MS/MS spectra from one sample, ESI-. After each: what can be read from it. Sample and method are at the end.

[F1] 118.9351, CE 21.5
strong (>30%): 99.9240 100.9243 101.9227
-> Reads as inorganic or metal-containing ion. A better scan would help confirm this. The spectrum may be mixed. Retention time: 3.8 min.

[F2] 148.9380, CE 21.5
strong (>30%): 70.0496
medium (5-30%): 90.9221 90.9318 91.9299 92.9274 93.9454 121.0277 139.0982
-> Reads as inorganic or metal-containing ion. The spectrum may be mixed. Retention time: 3.8 min.

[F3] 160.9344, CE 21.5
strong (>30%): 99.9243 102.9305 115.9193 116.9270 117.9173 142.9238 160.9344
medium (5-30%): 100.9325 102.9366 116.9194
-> Reads as inorganic or metal-containing ion. The spectrum may be mixed. Retention time: 3.8 min.

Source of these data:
Organism: Solanum lycopersicum
Instrument: Thermo Q Exactive Plus Orbitrap
Study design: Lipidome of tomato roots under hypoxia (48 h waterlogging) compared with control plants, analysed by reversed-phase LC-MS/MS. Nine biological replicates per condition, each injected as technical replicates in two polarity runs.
Method: C30 reversed phase, negative mode
Strain: Moneymaker
Material: roots
Extract: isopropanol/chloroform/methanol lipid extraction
Treatment: control (no waterlogging)
Dataset: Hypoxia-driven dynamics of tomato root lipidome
